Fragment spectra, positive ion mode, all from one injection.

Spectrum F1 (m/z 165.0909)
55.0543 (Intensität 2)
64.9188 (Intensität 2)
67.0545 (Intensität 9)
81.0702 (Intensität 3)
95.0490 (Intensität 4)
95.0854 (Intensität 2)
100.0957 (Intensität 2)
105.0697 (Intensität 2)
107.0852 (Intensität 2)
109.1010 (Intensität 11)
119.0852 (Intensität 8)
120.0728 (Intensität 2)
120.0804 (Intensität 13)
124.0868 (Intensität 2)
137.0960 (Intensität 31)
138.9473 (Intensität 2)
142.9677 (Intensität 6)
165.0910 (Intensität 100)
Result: Precursor loses CO to 137.0960, CH2O2 to 119.0852. Fragments with one fitting formula: 137.0960 C9H13O+, 124.0868 C6H10N3+, 120.0804 C8H10N+, 119.0852 C9H11+, 109.1010 C8H13+, 107.0852 C8H11+, 105.0697 C8H9+, 95.0854 C7H11+, 95.0490 C6H7O+, 81.0702 C6H9+, 67.0545 C5H7+. No formula scored well. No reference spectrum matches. RT 4.1 min.

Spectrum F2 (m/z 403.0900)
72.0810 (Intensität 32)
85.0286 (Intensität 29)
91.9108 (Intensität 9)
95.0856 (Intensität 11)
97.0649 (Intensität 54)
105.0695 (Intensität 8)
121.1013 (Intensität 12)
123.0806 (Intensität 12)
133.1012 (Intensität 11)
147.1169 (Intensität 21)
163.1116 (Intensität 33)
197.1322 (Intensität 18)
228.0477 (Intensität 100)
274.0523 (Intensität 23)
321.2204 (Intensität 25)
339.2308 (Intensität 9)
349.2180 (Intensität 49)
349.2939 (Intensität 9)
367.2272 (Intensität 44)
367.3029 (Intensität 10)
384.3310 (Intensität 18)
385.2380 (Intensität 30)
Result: Fragments with one fitting formula: 163.1116 C11H15O+, 147.1169 C11H15+, 133.1012 C10H13+, 123.0806 C8H11O+, 121.1013 C9H13+, 105.0695 C8H9+, 97.0649 C6H9O+, 95.0856 C7H11+, 85.0286 C4H5O2+, 72.0810 C4H10N+. No formula scored well. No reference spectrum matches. RT 4.2 min.

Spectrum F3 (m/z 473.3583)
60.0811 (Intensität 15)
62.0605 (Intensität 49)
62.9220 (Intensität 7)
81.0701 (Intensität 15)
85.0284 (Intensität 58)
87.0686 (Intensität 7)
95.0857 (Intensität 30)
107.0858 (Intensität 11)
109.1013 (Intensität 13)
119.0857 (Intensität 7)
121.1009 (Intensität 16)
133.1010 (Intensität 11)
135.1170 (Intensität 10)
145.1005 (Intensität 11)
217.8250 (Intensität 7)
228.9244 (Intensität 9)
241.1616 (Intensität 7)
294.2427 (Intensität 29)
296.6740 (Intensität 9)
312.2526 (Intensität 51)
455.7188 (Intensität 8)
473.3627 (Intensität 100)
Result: Fragments with one fitting formula: 145.1005 C11H13+, 135.1170 C10H15+, 133.1010 C10H13+, 121.1009 C9H13+, 119.0857 C9H11+, 109.1013 C8H13+, 107.0858 C8H11+, 95.0857 C7H11+, 85.0284 C4H5O2+, 81.0701 C6H9+, 62.0605 C2H8NO+, 60.0811 C3H10N+. Tentative formulas, best first: C25H49N2O6+ (79% of fragment height). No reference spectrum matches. RT 4.4 min.

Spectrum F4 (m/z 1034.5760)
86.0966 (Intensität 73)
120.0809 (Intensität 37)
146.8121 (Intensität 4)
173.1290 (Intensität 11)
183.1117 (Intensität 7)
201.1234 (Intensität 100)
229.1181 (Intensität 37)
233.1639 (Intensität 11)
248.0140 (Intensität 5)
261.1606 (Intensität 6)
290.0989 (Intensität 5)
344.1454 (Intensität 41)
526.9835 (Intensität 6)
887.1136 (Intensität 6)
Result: Tentative composition C49H80N9O15+. (p = 0.59). RT 4.5 min.
Peak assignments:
  86.0966 C5H12N+
  120.0809 C8H10N+
  173.1290 C8H17N2O2+
  201.1234 C9H17N2O3+
  229.1181 C10H17N2O4+
  233.1639 C14H21N2O+
  248.0140 C6H6N3O8+
  261.1606 C15H21N2O2+

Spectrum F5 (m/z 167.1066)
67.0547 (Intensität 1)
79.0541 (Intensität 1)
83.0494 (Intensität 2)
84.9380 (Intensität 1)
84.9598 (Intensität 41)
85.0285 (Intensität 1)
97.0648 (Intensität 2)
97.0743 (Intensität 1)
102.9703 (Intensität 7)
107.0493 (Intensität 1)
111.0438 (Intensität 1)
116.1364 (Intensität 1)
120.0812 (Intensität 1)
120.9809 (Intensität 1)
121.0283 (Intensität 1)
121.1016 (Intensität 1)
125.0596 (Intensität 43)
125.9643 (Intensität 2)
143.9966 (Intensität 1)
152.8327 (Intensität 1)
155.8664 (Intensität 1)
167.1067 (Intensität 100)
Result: C10H15O2+; most likely C10H14O2 as [M+H]+. No structure assigned. RT 4.5 min.

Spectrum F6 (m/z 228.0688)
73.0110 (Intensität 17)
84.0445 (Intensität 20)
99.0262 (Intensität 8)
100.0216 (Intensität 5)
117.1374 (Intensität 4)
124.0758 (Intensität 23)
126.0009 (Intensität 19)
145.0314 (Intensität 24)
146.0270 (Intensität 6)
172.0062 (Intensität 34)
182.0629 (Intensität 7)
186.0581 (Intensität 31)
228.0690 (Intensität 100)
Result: Tentative composition C10H14NO3S+. This spectrum alone may not be enough to confirm it. (p = 0.81). RT 4.5 min.
Peak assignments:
  73.0110 C3H5S+
  84.0445 C4H6NO+
  99.0262 C5H7S+
  100.0216 C4H6NS+
  124.0758 C7H10NO+
  126.0009 C5H4NOS+
  145.0314 C6H9O2S+ (loss of C4H5NO)
  146.0270 C5H8NO2S+ (loss of C5H6O)
  172.0062 C6H6NO3S+ (loss of C4H8)
  182.0629 C9H12NOS+ (loss of CH2O2)
  186.0581 C8H12NO2S+ (loss of C2H2O)
  228.0690 precursor
Structure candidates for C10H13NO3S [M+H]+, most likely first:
  0.10 C=CCSCC(NC(=O)C#CC)C(=O)O (in silico)
  0.90 other

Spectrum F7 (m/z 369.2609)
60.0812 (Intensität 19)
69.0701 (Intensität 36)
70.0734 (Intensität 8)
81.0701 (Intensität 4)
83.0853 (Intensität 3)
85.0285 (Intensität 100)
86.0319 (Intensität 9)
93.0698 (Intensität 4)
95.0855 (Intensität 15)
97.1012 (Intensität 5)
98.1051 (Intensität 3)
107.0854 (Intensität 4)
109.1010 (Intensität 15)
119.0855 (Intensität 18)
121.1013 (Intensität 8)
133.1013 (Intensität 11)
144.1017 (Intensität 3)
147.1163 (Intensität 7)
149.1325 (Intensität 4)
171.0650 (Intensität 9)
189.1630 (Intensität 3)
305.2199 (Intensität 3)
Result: Tentative composition C19H38NaO5+. (p = 0.54). RT 5.1 min.
Peak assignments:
  69.0701 C5H9+
  81.0701 C6H9+
  85.0285 C4H5O2+
  95.0855 C7H11+
  97.1012 C7H13+
  107.0854 C8H11+
  109.1010 C8H13+
  119.0855 C9H11+
  121.1013 C9H13+
  133.1013 C10H13+
  147.1163 C11H15+

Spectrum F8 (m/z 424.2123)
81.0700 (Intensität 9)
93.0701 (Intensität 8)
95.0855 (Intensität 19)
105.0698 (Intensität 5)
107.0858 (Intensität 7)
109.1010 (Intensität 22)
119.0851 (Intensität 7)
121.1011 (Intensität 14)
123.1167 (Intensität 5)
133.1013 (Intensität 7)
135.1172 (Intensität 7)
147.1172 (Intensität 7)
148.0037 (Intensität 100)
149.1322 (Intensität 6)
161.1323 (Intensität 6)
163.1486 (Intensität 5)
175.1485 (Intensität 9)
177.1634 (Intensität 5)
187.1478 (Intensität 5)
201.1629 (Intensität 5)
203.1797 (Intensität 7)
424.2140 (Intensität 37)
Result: C20H35NNaO5S+; most likely C20H35NO5S as [M+Na]+. No structure assigned. (p = 0.89). RT 5.2 min.
Peak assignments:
  81.0700 C6H9+
  93.0701 C7H9+
  95.0855 C7H11+
  105.0698 C8H9+
  107.0858 C8H11+
  109.1010 C8H13+
  119.0851 C9H11+
  121.1011 C9H13+
  123.1167 C9H15+
  133.1013 C10H13+
  135.1172 C10H15+
  147.1172 C11H15+
  149.1322 C11H17+
  161.1323 C12H17+
  163.1486 C12H19+
  175.1485 C13H19+
  177.1634 C13H21+
  187.1478 C14H19+
  201.1629 C15H21+
  203.1797 C15H23+
  424.2140 precursor

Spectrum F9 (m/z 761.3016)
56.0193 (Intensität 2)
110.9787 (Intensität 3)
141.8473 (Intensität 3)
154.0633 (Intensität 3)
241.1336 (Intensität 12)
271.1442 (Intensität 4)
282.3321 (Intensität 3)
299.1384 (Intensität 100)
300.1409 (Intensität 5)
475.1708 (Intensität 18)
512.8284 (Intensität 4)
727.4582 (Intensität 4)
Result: [M+H]+ of C39H44N4O12; a weak lead is Bilirubin glucuronide, C=CC1=C(C)C(=Cc2[nH]c(Cc3[nH]c(C=C4NC(=O)C(C)=C4C=C)c(C)c3CCC(=O)O)c(CCC(=O)OC3OC(C(=O)O)C(O)C(O)C3O)c2C)NC1=O or something close to it. Class: Tetrapyrroles and derivatives. (p = 0.52). RT 5.2 min.
Peak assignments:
  241.1336 C15H17N2O+
  271.1442 C16H19N2O2+
  299.1384 C17H19N2O3+
  475.1708 C23H27N2O9+
Structure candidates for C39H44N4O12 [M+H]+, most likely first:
  0.23 Bilirubin glucuronide, C=CC1=C(C)C(=Cc2[nH]c(Cc3[nH]c(C=C4NC(=O)C(C)=C4C=C)c(C)c3CCC(=O)O)c(CCC(=O)OC3OC(C(=O)O)C(O)C(O)C3O)c2C)NC1=O
  0.21 mono(glucosyluronic acid)bilirubin, C=CC1=C(C)C(=Cc2[nH]c(Cc3[nH]c(C=C4NC(=O)C(C)=C4C=C)c(C)c3CCC(=O)OC3OC(C(=O)O)C(O)C(O)C3O)c(CCC(=O)O)c2C)NC1=O
  0.03 C=CC1=C(C)C(=Cc2[nH]c(Cc3[nH]c(C=C4NC(=O)C(C)=C4C=C)c(C)c3CCC(=O)O)c(CCC(=O)OC3C(O)C(O)OC(C(=O)O)C3O)c2C)NC1=O
  0.03 C=CC1=C(C)C(=Cc2[nH]c(Cc3[nH]c(C=C4NC(=O)C(C)=C4C=C)c(C)c3CCC(=O)O)c(CCC(=O)OC3C(O)OC(C(=O)O)C(O)C3O)c2C)NC1=O
  0.50 other

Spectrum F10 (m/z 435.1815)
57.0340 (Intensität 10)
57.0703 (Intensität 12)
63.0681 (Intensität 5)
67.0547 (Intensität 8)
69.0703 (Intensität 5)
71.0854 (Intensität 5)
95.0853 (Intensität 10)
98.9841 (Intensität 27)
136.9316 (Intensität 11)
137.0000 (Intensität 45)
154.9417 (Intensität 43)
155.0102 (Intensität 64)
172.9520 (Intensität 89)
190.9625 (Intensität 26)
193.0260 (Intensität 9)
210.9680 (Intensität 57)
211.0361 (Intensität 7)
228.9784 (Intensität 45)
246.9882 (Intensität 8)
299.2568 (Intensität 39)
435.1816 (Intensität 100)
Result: Fragments with one fitting formula: 95.0853 C7H11+, 71.0854 C5H11+, 69.0703 C5H9+, 67.0547 C5H7+, 57.0703 C4H9+, 57.0340 C3H5O+. No formula scored well. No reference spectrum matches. RT 5.8 min.

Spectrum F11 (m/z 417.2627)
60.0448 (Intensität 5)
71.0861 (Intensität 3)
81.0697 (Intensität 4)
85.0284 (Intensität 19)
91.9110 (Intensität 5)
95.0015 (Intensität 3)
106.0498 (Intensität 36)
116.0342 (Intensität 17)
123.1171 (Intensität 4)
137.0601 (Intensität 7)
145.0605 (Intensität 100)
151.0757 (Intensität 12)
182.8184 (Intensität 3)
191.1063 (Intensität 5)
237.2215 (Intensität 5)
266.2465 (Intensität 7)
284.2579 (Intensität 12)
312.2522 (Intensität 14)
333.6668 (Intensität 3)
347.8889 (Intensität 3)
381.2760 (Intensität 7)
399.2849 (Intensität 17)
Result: Ion formula C25H37O5+; adduct and structure open. A better scan would help confirm this. Much of the strong signal is not assigned to this ion. RT 5.9 min.

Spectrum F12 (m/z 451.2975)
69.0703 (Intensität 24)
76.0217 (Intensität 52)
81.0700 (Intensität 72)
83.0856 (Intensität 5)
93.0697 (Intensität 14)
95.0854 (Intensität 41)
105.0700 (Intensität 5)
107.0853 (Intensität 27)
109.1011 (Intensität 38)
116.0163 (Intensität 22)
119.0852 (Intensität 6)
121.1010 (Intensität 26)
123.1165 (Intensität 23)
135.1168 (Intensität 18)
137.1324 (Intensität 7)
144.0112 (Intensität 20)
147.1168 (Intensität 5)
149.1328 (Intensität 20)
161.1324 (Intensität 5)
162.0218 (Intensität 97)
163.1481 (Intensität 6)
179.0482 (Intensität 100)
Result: Tentative composition C25H43N2O3S+. Class: Carboxylic acids and derivatives. (p = 0.79). RT 6.2 min.
Peak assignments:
  69.0703 C5H9+
  76.0217 C2H6NS+
  81.0700 C6H9+
  83.0856 C6H11+
  93.0697 C7H9+
  95.0854 C7H11+
  105.0700 C8H9+
  107.0853 C8H11+
  109.1011 C8H13+
  116.0163 C4H6NOS+
  119.0852 C9H11+
  121.1010 C9H13+
  123.1165 C9H15+
  135.1168 C10H15+
  137.1324 C10H17+
  144.0112 C5H6NO2S+
  147.1168 C11H15+
  149.1328 C11H17+
  161.1324 C12H17+
  162.0218 C5H8NO3S+
  163.1481 C12H19+

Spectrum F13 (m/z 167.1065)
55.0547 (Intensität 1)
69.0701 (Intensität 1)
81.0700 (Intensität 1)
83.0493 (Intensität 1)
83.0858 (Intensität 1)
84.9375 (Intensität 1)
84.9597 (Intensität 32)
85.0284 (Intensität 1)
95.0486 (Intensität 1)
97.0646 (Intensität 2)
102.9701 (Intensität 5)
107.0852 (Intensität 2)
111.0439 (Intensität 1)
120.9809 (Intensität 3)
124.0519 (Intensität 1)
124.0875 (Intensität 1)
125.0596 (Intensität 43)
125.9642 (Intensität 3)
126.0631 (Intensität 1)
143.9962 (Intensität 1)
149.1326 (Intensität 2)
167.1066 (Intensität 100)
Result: C10H15O2+; most likely C10H14O2 as [M+H]+. No structure assigned. (p = 0.84). RT 6.9 min.
Peak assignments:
  97.0646 C6H9O+ (loss of C4H6O)
  107.0852 C8H11+ (loss of C2H4O2)
  125.0596 C7H9O2+ (loss of C3H6)
  167.1066 precursor

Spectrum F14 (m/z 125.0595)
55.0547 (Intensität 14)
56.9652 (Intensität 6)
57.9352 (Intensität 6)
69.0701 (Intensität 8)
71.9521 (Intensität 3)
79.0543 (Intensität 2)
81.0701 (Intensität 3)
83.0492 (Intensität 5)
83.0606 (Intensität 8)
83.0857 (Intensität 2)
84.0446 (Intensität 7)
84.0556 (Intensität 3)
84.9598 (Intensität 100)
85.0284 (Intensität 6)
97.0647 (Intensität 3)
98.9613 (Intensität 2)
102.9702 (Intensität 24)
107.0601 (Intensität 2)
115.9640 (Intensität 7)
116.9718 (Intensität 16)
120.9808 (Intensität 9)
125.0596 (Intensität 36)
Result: Ion formula C7H9O2+; adduct and structure open. A better scan would help confirm this. RT 7.0 min.

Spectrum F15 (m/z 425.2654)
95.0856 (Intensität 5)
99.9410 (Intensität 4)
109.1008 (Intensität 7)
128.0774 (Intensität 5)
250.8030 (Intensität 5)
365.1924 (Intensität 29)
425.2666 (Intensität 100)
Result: Fragments with one fitting formula: 109.1008 C8H13+, 95.0856 C7H11+. No formula scored well. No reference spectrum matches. RT 7.3 min.

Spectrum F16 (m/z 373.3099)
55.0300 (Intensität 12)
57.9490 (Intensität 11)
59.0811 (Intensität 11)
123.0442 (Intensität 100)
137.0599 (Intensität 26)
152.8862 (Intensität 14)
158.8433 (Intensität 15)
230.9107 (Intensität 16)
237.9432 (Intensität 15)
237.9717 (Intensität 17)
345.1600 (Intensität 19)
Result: Tentative composition C25H41O2+. A better scan would help confirm this. RT 7.4 min.

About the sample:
Organism: Mus musculus
Instrument: Q Exactive
Time: day -1
Material: feces
Treatment: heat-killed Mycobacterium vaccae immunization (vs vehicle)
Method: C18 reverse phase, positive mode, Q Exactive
Latitude and longitude as deposited: 40.10 N, 107.25 W
Social defeat: SD
Strain: C57BL/6N
Setting: normal light:dark cycle
Project: ONR Primary - Stool
Repository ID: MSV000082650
